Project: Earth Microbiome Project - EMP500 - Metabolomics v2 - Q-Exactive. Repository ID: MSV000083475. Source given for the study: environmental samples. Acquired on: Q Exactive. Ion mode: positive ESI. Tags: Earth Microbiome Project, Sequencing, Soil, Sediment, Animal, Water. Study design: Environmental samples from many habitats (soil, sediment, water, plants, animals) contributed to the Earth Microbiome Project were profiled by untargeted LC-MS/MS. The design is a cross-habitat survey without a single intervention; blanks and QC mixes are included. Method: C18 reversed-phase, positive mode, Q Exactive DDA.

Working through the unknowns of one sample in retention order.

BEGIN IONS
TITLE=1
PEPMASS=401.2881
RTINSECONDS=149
60.056 12
69.070 2
70.065 20 C4H8N+
72.081 10 C4H10N+
84.044 1
84.081 5 C5H10N+
86.096 77 C5H12N+
110.071 2
112.087 6 C5H10N3+
113.071 2
114.102 1
115.087 5 C5H11N2O+
116.071 11 C5H10NO2+
120.080 2
129.102 4 C6H13N2O+
130.097 3 C5H12N3O+
133.097 1
156.113 10 C7H14N3O+
157.109 3
158.092 12 C6H12N3O2+
175.119 66 C6H15N4O2+
183.149 2
185.165 4 C10H21N2O+
189.123 2
199.180 17 C11H23N2O+
213.159 1
225.170 2
227.175 3 C12H23N2O2+
253.166 7 C12H21N4O2+
270.192 2
271.176 13 C12H23N4O3+
288.203 21 C12H26N5O3+
288.233 2
366.249 3
384.260 3
401.286 100 C18H37N6O4+ precursor
END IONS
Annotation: [M+H]+ of C18H36N6O4; a weak lead is isoleucylleucylarginine, CCC(C)C(N)C(=O)NC(CC(C)C)C(=O)NC(CCCN=C(N)N)C(=O)O or something close to it. A better scan would help confirm this. (p = 0.64)

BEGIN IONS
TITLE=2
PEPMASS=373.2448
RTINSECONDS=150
70.065 15 C4H8N+
72.081 16 C4H10N+
74.061 2
84.045 4
84.081 27 C5H10N+
86.097 100 C5H12N+
101.107 2
110.071 4
116.070 3
120.081 4 C8H10N+
129.102 58 C6H13N2O+
130.086 4
132.102 2
136.076 2
142.063 2
143.067 2
143.118 14 C7H15N2O+
147.113 11 C6H15N2O2+
157.133 13 C8H17N2O+
170.061 2
171.113 12 C8H15N2O2+
173.129 2
175.119 4
185.129 15 C9H17N2O2+
189.123 11 C8H17N2O3+
197.165 2
199.181 7 C11H23N2O+
201.123 2
203.139 9 C9H19N2O3+
242.187 6 C12H24N3O2+
243.170 2
260.160 2
260.198 7
302.155 3
332.083 3
350.094 3
END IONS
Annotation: Ion C17H33N4O5+, likely [M+H]+ of C17H32N4O5; structure open. (p = 0.86)

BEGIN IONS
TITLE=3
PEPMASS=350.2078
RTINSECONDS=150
70.065 3
72.081 3
84.081 2
86.097 56 C5H12N+
110.071 1
120.081 100 C8H10N+
129.102 2
203.139 8 C9H19N2O3+
233.165 43 C14H21N2O+
261.160 11 C15H21N2O2+ (loss of C3H7NO2)
END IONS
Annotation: [M+H]+ of C18H27N3O4; a weak lead is Phe-Ile-Ala, CCC(C)C(NC(=O)C(N)Cc1ccccc1)C(=O)NC(C)C(=O)O or something close to it. Class: Polypeptides. (p = 0.52).
Possible structures for C18H27N3O4 [M+H]+ (probability): Phe-Ile-Ala, CCC(C)C(NC(=O)C(N)Cc1ccccc1)C(=O)NC(C)C(=O)O: 7%; Leu-Phe-Ala, CC(C)CC(N)C(=O)NC(Cc1ccccc1)C(=O)NC(C)C(=O)O: 6%; Ile-Phe-Ala, CCC(C)C(N)C(=O)NC(Cc1ccccc1)C(=O)NC(C)C(=O)O: 4%; Phe-Ala-Ile, CCC(C)C(NC(=O)C(C)NC(=O)C(N)Cc1ccccc1)C(=O)O: 3%; not listed: 80%

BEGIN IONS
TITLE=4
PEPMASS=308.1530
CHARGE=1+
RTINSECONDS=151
55.055 6 C4H7+
67.055 5 C5H7+
69.070 8 C5H9+
70.065 19 C4H8N+
72.081 14 C4H10N+
81.070 35 C6H9+
83.049 7 C5H7O+
83.086 9 C6H11+
84.045 4
84.081 12 C5H10N+
86.097 58 C5H12N+
87.100 3
95.086 17 C7H11+
105.070 5 C8H9+
107.085 6 C8H11+
108.011 4
109.065 4
110.071 8
112.087 3
115.087 4
116.070 4
120.081 8 C8H10N+
121.101 10 C9H13+
123.117 85 C9H15+
126.022 100 C2H8NO3S+
129.102 12
136.076 4
137.133 18 C10H17+
141.127 57 C9H17O+
147.117 16 C11H15+
165.127 31 C11H17O+
175.118 8
183.138 3
208.065 4
290.142 51 C13H24NO4S+ (loss of H2O)
308.153 11 C13H26NO5S+ precursor
END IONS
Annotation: A weak lead: FA 11:1;O amide of taurine, C13H25NO5S, [M+H]+. (p = 0.51)

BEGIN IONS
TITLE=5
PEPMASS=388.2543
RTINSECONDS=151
55.937 4
56.050 6
60.045 8
70.066 41
72.081 40
74.060 11
84.044 16
84.081 40
86.097 100
87.100 10
89.060 35 C4H9O2+
102.055 9
110.071 18
120.081 26
129.102 68
133.086 23 C6H13O3+
136.076 10
157.134 12
158.093 9
171.027 6
175.119 22
188.068 13
195.111 6
197.089 7
201.122 7
204.134 11
241.116 18
253.166 6
344.158 10
346.821 5
371.229 8 C16H35O9+ (loss of NH3)
END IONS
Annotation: Ion formula C16H38NO9+; adduct and structure open. Class: Organooxygen compounds. A better scan would help confirm this. (p = 0.93)

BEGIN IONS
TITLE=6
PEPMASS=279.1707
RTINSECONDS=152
60.056 3
69.070 2
70.065 13 C4H8N+
72.081 6 C4H10N+
84.081 29 C5H10N+
85.040 2
86.097 36 C5H12N+
92.049 1
108.045 3
110.072 3
112.087 2
115.086 1
116.070 4
120.081 100 C8H10N+
124.087 5
128.108 1
129.102 4 C6H13N2O+
132.102 4 C6H14NO2+
136.076 5 C8H10NO+
149.023 1
156.012 5
156.077 1
156.114 2
158.092 3
175.119 8
204.044 12
213.114 1
233.165 3
251.103 1
279.171 3 C15H23N2O3+ precursor
END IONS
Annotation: [M+H]+ of C15H22N2O3; a weak lead is H-Leu-Phe-OH, CC(C)CC(N)C(=O)NC(Cc1ccccc1)C(=O)O or something close to it. Class: Carboxylic acids and derivatives. (p = 0.66).
Possible structures for C15H22N2O3 [M+H]+ (probability): H-Leu-Phe-OH, CC(C)CC(N)C(=O)NC(Cc1ccccc1)C(=O)O: 30%; Phenylalanylisoleucine, CCC(C)C(NC(=O)C(N)Cc1ccccc1)C(=O)O: 11%; H-Ile-Phe, CCC(C)C(N)C(=O)NC(Cc1ccccc1)C(=O)O: 8%; H-Phe-Leu-OH, CC(C)CC(NC(=O)C(N)Cc1ccccc1)C(=O)O: 3%; not listed: 48%

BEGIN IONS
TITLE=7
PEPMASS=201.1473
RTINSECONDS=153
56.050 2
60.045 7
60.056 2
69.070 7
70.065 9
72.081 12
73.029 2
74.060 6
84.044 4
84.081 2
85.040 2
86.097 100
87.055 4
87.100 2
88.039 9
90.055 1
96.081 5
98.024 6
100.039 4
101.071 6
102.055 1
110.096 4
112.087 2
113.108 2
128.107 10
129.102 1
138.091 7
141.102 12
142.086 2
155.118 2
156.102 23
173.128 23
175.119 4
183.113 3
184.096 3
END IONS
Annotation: Small ions: 173.128 C8H17N2O2+, 156.102 C8H14NO2+, 141.102 C7H13N2O+, 128.107 C7H14NO+, 69.070 C5H9+.

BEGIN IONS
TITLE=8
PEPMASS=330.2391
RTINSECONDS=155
55.055 3
70.065 2
72.081 100 C4H10N+
84.081 2
86.097 29 C5H12N+
120.081 2
129.102 1
132.102 2
171.149 61 C9H19N2O+
185.165 18 C10H21N2O+
199.144 22 C10H19N2O2+
213.160 6 C11H21N2O2+
217.155 2
231.170 6 C11H23N2O3+ (loss of C5H9NO)
END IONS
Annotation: Ion C16H32N3O4+, likely [M+H]+ of C16H31N3O4; structure open. (p = 0.99).
Possible structures for C16H31N3O4 [M+H]+ (probability): Val-Val-Leu, CC(C)CC(NC(=O)C(NC(=O)C(N)C(C)C)C(C)C)C(=O)O: 29%; Val-Val-Ile, CCC(C)C(NC(=O)C(NC(=O)C(N)C(C)C)C(C)C)C(=O)O: 18%; not listed: 53%

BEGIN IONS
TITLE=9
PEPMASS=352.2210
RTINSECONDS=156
56.050 1 C3H6N+
60.045 1 C2H6NO+
70.065 7 C4H8N+
72.081 9 C4H10N+
74.060 1
84.044 3 C4H6NO+
84.081 4 C5H10N+
86.097 14 C5H12N+
101.071 1
104.053 1
110.071 5 C5H8N3+
120.081 6 C8H10N+
121.084 1
129.102 5 C6H13N2O+
129.111 1
136.075 2 C8H10NO+
140.068 10 C5H11NNaO2+
143.118 1 C7H15N2O+
150.052 5 C6H9NNaO2+
152.196 1
154.047 1 C5H9NNaO3+
154.084 11 C6H13NNaO2+
156.077 2 C6H10N3O2+
159.113 3 C7H15N2O2+
166.087 1 C9H12NO2+
173.129 1
175.119 2
187.108 1 C8H15N2O3+
197.129 1
201.123 2 C9H17N2O3+
221.127 1
239.136 24 C10H20N2NaO3+
253.152 18 C11H22N2NaO3+ (loss of C5H9NO)
352.221 100 C16H31N3NaO4+ precursor
END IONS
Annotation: Ion C16H31N3NaO4+, likely [M+Na]+ of C16H31N3O4; structure open. (p = 0.73).
Possible structures for C16H31N3O4 [M+Na]+ (probability): Val-Val-Ile, CCC(C)C(NC(=O)C(NC(=O)C(N)C(C)C)C(C)C)C(=O)O: 10%; Val-Val-Leu, CC(C)CC(NC(=O)C(NC(=O)C(N)C(C)C)C(C)C)C(=O)O: 3%; not listed: 87%

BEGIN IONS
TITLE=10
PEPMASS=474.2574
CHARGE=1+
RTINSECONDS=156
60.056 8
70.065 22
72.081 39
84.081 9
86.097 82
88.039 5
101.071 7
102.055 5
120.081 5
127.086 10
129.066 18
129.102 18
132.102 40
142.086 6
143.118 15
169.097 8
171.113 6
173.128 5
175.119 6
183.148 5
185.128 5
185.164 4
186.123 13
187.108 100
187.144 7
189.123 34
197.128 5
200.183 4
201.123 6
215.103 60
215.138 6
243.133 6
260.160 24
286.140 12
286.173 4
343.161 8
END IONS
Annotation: Small ions: 143.118 C7H15N2O+, 142.086 C7H12NO2+, 132.102 C6H14NO2+, 129.102 C6H13N2O+, 129.066 C5H9N2O2+, 127.086 C6H11N2O+, 120.081 C8H10N+, 102.055 C4H8NO2+, 101.071 C4H9N2O+, 88.039 C3H6NO2+, 86.097 C5H12N+, 84.081 C5H10N+, 72.081 C4H10N+, 70.065 C4H8N+. Often a marker: 86.097 (leucine or isoleucine immonium), 70.065 (proline immonium); isomers are possible.

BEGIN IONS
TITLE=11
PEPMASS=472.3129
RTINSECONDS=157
60.056 4
70.065 15 C4H8N+
72.081 18 C4H10N+
84.044 3
84.081 16 C5H10N+
86.097 100 C5H12N+
87.100 4
110.071 4 C5H8N3+
116.071 6 C5H10NO2+
120.080 2
129.102 19 C6H13N2O+
130.050 3
133.061 13 C4H9N2O3+
136.076 3
143.118 2
147.076 7 C5H11N2O3+
147.113 3
157.133 5 C8H17N2O+
171.113 6 C8H15N2O2+
175.119 4 C6H15N4O2+
183.150 3
185.129 3
185.165 9 C10H21N2O+
187.108 3
199.180 26 C11H23N2O+
200.183 2
213.161 10 C11H21N2O2+
227.103 4 C10H15N2O4+
227.176 17 C12H23N2O2+
228.106 4
228.178 3
229.119 5 C10H17N2O4+
246.145 12 C10H20N3O4+
260.161 6 C11H22N3O4+
340.263 2
359.239 4
END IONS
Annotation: Ion C22H42N5O6+, likely [M+H]+ of C22H41N5O6; structure open. (p = 0.89)

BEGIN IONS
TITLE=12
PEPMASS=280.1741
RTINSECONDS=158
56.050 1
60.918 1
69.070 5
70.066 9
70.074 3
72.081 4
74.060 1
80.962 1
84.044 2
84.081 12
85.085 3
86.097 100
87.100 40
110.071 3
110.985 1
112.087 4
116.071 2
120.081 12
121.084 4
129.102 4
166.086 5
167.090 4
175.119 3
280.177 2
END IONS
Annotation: Small ions: 120.081 C8H10N+, 86.097 C5H12N+, 84.081 C5H10N+, 70.066 C4H8N+. Often a marker: 86.097 (leucine or isoleucine immonium); isomers are possible.

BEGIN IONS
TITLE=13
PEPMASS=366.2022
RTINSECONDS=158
55.055 6 C4H7+
56.050 4 C3H6N+
60.056 4
65.921 3
70.065 41 C4H8N+
72.081 38 C4H10N+
74.060 11 C3H8NO+
84.045 13 C4H6NO+
84.081 26 C5H10N+
85.048 3
86.097 100 C5H12N+
87.100 7
88.040 7 C3H6NO2+
101.072 4 C4H9N2O+
109.088 4
110.071 26 C5H8N3+
116.070 5 C5H10NO2+
119.049 4
120.081 45 C8H10N+
129.102 39 C6H13N2O+
132.082 4
132.102 5 C6H14NO2+
136.076 68 C8H10NO+
156.077 20 C6H10N3O2+
166.086 7 C9H12NO2+
173.129 18 C8H17N2O2+
175.119 7
183.113 6 C9H15N2O2+
199.179 4
201.123 12 C9H17N2O3+
203.140 6 C9H19N2O3+
207.113 28 C11H15N2O2+
235.108 12 C12H15N2O3+
251.150 6
267.134 4 C13H19N2O4+ (loss of C5H9NO)
274.162 4
END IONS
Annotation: [M+H]+ of C18H27N3O5; a weak lead is Ser-Ile-Phe, CCC(C)C(NC(=O)C(N)CO)C(=O)NC(Cc1ccccc1)C(=O)O or something close to it. Class: Polypeptides. (p = 0.51)

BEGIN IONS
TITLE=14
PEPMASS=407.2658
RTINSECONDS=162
69.070 2
70.065 14 C4H8N+
72.081 18 C4H10N+
84.044 3
84.081 61 C5H10N+
86.097 51 C5H12N+
101.107 6 C5H13N2+
110.071 6 C5H8N3+
120.081 36 C8H10N+
129.102 100 C6H13N2O+
130.086 10 C6H12NO2+
136.075 5 C8H10NO+
143.118 10 C7H15N2O+
147.113 15 C6H15N2O2+
166.086 10 C9H12NO2+
171.112 9 C8H15N2O2+
183.148 5
189.123 2
191.117 6 C11H15N2O+
197.089 5
197.165 8 C11H21N2O+
211.104 5
219.112 2
224.175 4
225.159 2
233.164 7 C14H21N2O+
237.122 6
242.186 10 C12H24N3O2+
261.159 2
264.167 9
276.171 2
279.169 2
294.179 6
310.173 17
321.850 2
407.267 9 C21H35N4O4+ precursor
END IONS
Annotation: Ion C21H35N4O4+, likely [M+H]+ of C21H34N4O4; structure open. Class: Polypeptides. (p = 0.96).
Possible structures for C21H34N4O4 [M+H]+ (probability): Lys-Leu-Phe, CC(C)CC(NC(=O)C(N)CCCCN)C(=O)NC(Cc1ccccc1)C(=O)O: 17%; Lys-Ile-Phe, CCC(C)C(NC(=O)C(N)CCCCN)C(=O)NC(Cc1ccccc1)C(=O)O: 12%; Leu-Lys-Phe, CC(C)CC(N)C(=O)NC(CCCCN)C(=O)NC(Cc1ccccc1)C(=O)O: 5%; not listed: 66%

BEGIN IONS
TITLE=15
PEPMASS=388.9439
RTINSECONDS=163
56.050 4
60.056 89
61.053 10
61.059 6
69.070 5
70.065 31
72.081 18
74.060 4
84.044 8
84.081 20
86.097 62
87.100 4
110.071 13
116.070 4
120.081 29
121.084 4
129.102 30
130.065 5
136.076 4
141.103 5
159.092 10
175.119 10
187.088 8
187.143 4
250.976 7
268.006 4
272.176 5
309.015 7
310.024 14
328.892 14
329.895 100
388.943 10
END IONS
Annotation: Ion C11H12Br2N5O+, likely [M+H]+ of C11H11Br2N5O; structure open. Class: Carboxylic acids and derivatives. What was isolated is the M+1 isotope of that ion. (p = 0.89)

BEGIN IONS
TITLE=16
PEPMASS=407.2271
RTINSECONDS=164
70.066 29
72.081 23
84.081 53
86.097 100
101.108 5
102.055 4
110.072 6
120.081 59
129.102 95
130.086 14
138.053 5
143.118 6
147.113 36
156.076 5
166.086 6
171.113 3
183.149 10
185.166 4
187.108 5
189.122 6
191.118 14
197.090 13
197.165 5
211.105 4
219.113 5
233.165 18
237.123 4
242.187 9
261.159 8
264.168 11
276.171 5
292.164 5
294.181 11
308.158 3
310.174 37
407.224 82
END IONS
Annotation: Small ions: 147.113 C6H15N2O2+, 143.118 C7H15N2O+, 130.086 C6H12NO2+, 129.102 C6H13N2O+, 120.081 C8H10N+, 101.108 C5H13N2+, 86.097 C5H12N+, 84.081 C5H10N+, 72.081 C4H10N+, 70.066 C4H8N+. Often a marker: 120.081 (phenylalanine immonium), 86.097 (leucine or isoleucine immonium), 84.081 (lysine or pipecolate immonium); isomers are possible.
